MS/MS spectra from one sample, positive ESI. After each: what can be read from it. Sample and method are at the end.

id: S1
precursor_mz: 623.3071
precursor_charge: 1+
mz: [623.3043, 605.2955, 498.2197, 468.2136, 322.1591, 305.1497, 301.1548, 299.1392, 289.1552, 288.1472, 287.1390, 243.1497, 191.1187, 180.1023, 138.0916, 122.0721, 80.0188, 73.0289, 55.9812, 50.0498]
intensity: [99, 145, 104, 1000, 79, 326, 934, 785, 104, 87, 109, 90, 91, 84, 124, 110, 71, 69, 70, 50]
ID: Likely formula C33H42N4O8 ([M+H]+, ion C33H43N4O8+). It comes off at 4.5 min.
Peak formulas, by exact mass: 623.3043: C33H43N4O8+ precursor; 605.2955: C33H41N4O7+; 468.2136: C25H30N3O6+; 322.1591: C24H20N+; 305.1497: C16H21N2O4+; 301.1548: C17H21N2O3+; 299.1392: C17H19N2O3+; 289.1552: C16H21N2O3+; 287.1390: C16H19N2O3+; 243.1497: C15H19N2O+; 191.1187: C11H15N2O+; 180.1023: C10H14NO2+; 138.0916: C8H12NO+; 122.0721: C6H8N3+; 73.0289: C3H5O2+

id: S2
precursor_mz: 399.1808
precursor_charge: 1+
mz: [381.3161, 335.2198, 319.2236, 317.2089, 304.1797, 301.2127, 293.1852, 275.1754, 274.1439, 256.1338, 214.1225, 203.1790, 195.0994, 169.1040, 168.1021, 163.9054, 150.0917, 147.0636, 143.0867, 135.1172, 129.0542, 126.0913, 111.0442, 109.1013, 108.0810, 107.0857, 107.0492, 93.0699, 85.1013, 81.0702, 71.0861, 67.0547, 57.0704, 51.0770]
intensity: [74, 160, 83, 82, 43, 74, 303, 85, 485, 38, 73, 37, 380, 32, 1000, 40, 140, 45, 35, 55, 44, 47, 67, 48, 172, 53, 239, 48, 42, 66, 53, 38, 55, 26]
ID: Composition C18H32NaO6S+; not identified further. This scan alone may not settle the call. It comes off at 4.6 min.

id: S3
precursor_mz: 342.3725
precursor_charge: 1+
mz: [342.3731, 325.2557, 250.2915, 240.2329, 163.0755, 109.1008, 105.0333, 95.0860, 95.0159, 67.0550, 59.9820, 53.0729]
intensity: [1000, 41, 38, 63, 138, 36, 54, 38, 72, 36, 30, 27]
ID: Low-mass fragments fit 109.1008 C8H13+, 95.0860 C7H11+. It comes off at 5.6 min.

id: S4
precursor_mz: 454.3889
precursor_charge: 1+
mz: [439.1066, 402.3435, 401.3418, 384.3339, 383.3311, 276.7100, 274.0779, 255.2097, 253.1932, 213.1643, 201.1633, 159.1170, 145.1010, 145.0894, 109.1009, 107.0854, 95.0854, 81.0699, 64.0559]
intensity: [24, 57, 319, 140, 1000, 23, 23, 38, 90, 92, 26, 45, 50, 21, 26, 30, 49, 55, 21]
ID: Likely 5beta-cholestane-3alpha,7alpha,12alpha,26-tetrol, CC(CO)CCCC(C)C1CCC2C3C(O)CC4CC(O)CCC4(C)C3CC(O)C12C or a close isomer (C27H48O4, [M+NH4]+). It comes off at 6.0 min.
Peak formulas, by exact mass: 401.3418: C27H45O2+; 383.3311: C27H43O+; 213.1643: C16H21+; 159.1170: C12H15+; 145.1010: C11H13+; 95.0854: C7H11+; 81.0699: C6H9+
Chance of each structure for C27H48O4 [M+NH4]+: 5beta-cholestane-3alpha,7alpha,12alpha,26-tetrol, CC(CO)CCCC(C)C1CCC2C3C(O)CC4CC(O)CCC4(C)C3CC(O)C12C 0.41; 5beta-Cholestane-3alpha,7alpha,12alpha,23-tetrol, CC(C)CC(O)CC(C)C1CCC2C3C(O)CC4CC(O)CCC4(C)C3CC(O)C12C 0.05; Cholestane-3,7,12,25-tetrol, CC(CCCC(C)(C)O)C1CCC2C3C(O)CC4CC(O)CCC4(C)C3CC(O)C12C 0.04; 5alpha-Cholestane-3alpha,7alpha,16alpha,26-tetrol, CC(CO)CCCC(C)C1C(O)CC2C3C(O)CC4CC(O)CCC4(C)C3CCC21C 0.04; 5beta-cholestane-3alpha,7alpha,12alpha,24-tetrol, CC(C)C(O)CCC(C)C1CCC2C3C(O)CC4CC(O)CCC4(C)C3CC(O)C12C 0.03; something else 0.43

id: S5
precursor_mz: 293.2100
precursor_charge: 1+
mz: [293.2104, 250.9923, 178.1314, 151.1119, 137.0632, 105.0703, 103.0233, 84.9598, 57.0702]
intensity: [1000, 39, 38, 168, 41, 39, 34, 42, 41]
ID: Ion formula probably C18H29O3+. This scan alone may not settle the call. It comes off at 6.0 min.
Peak formulas, by exact mass: 293.2104: C18H29O3+ precursor; 151.1119: C10H15O+; 105.0703: C8H9+; 57.0702: C4H9+

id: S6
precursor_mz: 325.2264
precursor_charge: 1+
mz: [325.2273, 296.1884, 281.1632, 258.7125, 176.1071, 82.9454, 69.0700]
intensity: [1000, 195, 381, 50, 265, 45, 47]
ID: Composition C21H29N2O+; not identified further. It comes off at 6.4 min.
Peak formulas, by exact mass: 325.2273: C21H29N2O+ precursor; 296.1884: C19H24N2O+•; 176.1071: C11H14NO+; 69.0700: C5H9+

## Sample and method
Source: Mus musculus
Acquired on: Q Exactive
Preparation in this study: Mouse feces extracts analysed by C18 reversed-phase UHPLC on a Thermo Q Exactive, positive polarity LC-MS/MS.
Sample metadata: medium: high-fat diet; genotype: wild type; material: feces
Dataset: SEED - Fpr1
